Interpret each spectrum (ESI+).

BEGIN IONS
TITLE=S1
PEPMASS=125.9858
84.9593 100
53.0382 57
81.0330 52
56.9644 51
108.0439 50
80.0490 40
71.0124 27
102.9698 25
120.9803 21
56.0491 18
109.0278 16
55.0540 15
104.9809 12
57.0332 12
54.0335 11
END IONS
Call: No confident formula. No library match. The spectrum may be mixed. Retention 8.5 min. Collision energy 35.

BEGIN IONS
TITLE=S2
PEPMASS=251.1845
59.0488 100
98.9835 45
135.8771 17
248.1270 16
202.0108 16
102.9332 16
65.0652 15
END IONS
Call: Tentative composition C12H27O5+. Some main peaks are unassigned, so the spectrum may be mixed. Retention 8.5 min. Collision energy 35.

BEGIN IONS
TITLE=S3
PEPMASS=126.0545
126.0544 100 C6H8NO2+ (precursor)
84.9593 18
56.9645 13
80.0490 11 C5H6N+
53.0383 9 C4H5+
108.0438 8 C6H6NO+
81.0331 7 C5H5O+
71.0124 6 C3H3O2+
102.9698 4
70.0648 3 C4H8N+
109.0277 3 C6H5O2+
120.9802 2
81.0356 2
54.0336 2 C3H4N+
117.9131 2
57.0331 2 C3H5O+
83.9991 2
80.0624 2
89.9690 2
END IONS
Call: Ion C6H8NO2+, likely [M+H]+ of C6H7NO2; structure open. (p = 0.78). Retention 8.5 min. Collision energy 35.
Structure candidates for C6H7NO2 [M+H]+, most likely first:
0.09 7-methyl-4H-1,4-oxazepin-5-one, CC1=CC(=O)NC=CO1
0.06 2-methyl-4H-1,4-oxazepin-5-one, CC1=CNC(=O)C=CO1
0.04 Cc1occc(=O)c1N (in silico)
0.03 2-methyl-1,4-oxazepin-6-ol, CC1=CN=CC(O)=CO1
0.03 Cc1c(N)occc1=O (in silico)
0.75 something else

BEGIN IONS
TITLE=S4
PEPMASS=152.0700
152.0699 100 C8H10NO2+ (precursor)
107.0724 63 C7H9N+•
134.0594 25 C8H8NO+
106.0646 18 C7H8N+
118.9511 11
END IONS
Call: Ion C8H10NO2+, likely [M+H]+ of C8H9NO2; structure open. (p = 0.76). Retention 8.5 min. Collision energy 35.
Structure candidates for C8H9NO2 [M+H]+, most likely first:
0.14 5,6-dihydro-1H-pyrrolizine-1-carboxylic acid, O=C(O)C1C=CN2CCC=C12
0.06 4-(1H-pyrrol-2-yl)but-3-enoic acid, O=C(O)CC=Cc1ccc[nH]1
0.04 1,2,3,3a-tetrahydrocyclopenta[b]pyrrole-3-carboxylic acid, O=C(O)C1CNC2=CC=CC21
0.03 2-(6-methyl-3-pyridinyl)acetic acid, Cc1ccc(CC(=O)O)cn1
0.73 something else

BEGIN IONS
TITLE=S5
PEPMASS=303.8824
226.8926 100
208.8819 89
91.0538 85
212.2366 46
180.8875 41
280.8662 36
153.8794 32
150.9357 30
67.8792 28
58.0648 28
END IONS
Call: Reads as inorganic or metal-containing ion. A better scan would help confirm this. (p = 0.78) The spectrum may be mixed. Retention 8.5 min. Collision energy 35.

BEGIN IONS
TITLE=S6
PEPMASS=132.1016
86.0960 100 C5H12N+
69.0696 13 C5H9+
59.0727 6
132.1013 6 C6H14NO2+ (precursor)
END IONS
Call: Ion C6H14NO2+, likely [M+H]+ of C6H13NO2; structure open. (p = 0.83). Retention 8.6 min. Collision energy 35.
Structure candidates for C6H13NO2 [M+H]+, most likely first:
0.30 Isoleucine, CCC(C)C(N)C(=O)O
0.11 Leucine, CC(C)CC(N)C(=O)O
0.59 something else

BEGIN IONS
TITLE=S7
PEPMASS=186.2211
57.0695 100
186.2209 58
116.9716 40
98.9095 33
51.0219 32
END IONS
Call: The ion is C12H28N+. Retention 8.6 min. Collision energy 35.

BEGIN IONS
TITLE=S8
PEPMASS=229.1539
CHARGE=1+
229.1538 100 C11H21N2O3+ (precursor)
70.0647 40 C4H8N+
142.0856 34 C7H12NO2+
60.0804 8 C3H10N+
114.0544 5 C5H8NO2+
124.0750 5 C7H10NO+
58.0648 4 C3H8N+
96.0802 4 C6H10N+
102.1008 3
193.1460 3
180.1551 3
56.0668 3
145.1154 3
END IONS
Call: [M]+ of C11H21N2O3; best candidate, uncertain: Tmap, CC(C(=O)N1CCCC1C(=O)[O-])[N+](C)(C)C. Class: Carboxylic acids and derivatives. (p = 0.69). Retention 8.6 min. Collision energy 35.
Structure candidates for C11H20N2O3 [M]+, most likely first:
0.69 Tmap, CC(C(=O)N1CCCC1C(=O)[O-])[N+](C)(C)C
0.31 something else

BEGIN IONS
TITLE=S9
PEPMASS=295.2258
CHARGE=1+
67.0539 100 C5H7+
93.0701 63 C7H9+
107.0853 58 C8H11+
90.9762 53
270.9008 53
185.0977 49
87.0805 44 C5H11O+
END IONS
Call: Tentative composition C18H31O3+. (p = 0.75). Retention 8.6 min. Collision energy 35.
Structure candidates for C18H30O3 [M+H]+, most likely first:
0.13 CC12CCC3C4CCC(O)C(O)C4CCC3C1CCC2O
0.05 CCC(O)C1CC=CCC=CCCCCCCCC(=O)O1
0.82 something else

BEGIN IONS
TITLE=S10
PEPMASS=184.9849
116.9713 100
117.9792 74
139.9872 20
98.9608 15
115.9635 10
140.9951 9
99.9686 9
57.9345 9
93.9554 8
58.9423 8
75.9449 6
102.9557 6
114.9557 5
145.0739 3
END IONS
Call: Reads as inorganic or metal-containing ion. (p = 0.80). Retention 8.6 min. Collision energy 35.

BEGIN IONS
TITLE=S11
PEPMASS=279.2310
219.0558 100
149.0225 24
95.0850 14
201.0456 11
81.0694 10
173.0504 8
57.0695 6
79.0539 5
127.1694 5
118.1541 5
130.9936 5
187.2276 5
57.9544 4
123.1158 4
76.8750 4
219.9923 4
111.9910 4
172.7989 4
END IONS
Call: Tentative composition C18H31O2+. The call may need more than this one scan. The spectrum may be mixed. Retention 8.6 min. Collision energy 35.

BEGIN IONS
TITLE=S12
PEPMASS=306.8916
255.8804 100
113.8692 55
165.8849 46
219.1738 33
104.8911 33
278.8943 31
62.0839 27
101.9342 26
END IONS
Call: Reads as inorganic or metal-containing ion. (p = 0.80). Retention 8.6 min. Collision energy 35.

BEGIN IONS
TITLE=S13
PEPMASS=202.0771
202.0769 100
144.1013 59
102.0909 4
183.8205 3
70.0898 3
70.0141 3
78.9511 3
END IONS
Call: No confident formula. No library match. Retention 8.6 min. Collision energy 35.

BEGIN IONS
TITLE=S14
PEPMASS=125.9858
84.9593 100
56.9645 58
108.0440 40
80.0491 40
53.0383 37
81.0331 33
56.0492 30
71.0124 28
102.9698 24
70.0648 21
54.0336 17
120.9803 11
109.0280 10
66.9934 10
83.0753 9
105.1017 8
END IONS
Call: No confident formula. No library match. The spectrum may be mixed. Retention 8.6 min. Collision energy 35.

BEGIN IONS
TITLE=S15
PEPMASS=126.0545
126.0544 100 C6H8NO2+ (precursor)
84.9593 19
56.9645 15
81.0331 11 C5H5O+
53.0383 10 C4H5+
80.0491 9 C5H6N+
56.0491 7 C3H6N+
102.9697 7
71.0124 7 C3H3O2+
108.0437 6 C6H6NO+
55.0174 3 C3H3O+
55.0539 3 C4H7+
54.0336 2 C3H4N+
END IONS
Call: Ion C6H8NO2+, likely [M+H]+ of C6H7NO2; structure open. (p = 0.80). Retention 8.6 min. Collision energy 35.
Structure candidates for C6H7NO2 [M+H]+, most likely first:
0.09 7-methyl-4H-1,4-oxazepin-5-one, CC1=CC(=O)NC=CO1
0.06 2-methyl-4H-1,4-oxazepin-5-one, CC1=CNC(=O)C=CO1
0.04 Cc1occc(=O)c1N (in silico)
0.03 2-methyl-1,4-oxazepin-6-ol, CC1=CN=CC(O)=CO1
0.03 Cc1c(N)occc1=O (in silico)
0.75 something else

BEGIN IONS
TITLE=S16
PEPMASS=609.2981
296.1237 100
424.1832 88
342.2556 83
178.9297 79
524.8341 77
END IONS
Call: Tentative composition C26H41N8O9+. A better scan would help confirm this. The spectrum may be mixed. Retention 8.6 min. Collision energy 35.

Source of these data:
Sample origin: Homo sapiens
Mass spectrometer: Obitrap ID-X Tribrid
Method: HILIC, positive ESI, metabolomics
Clinical group: deceased body donor
Decomposition stage: Skeletonised
Time: 872 days post-mortem
Material: tibial bone
Data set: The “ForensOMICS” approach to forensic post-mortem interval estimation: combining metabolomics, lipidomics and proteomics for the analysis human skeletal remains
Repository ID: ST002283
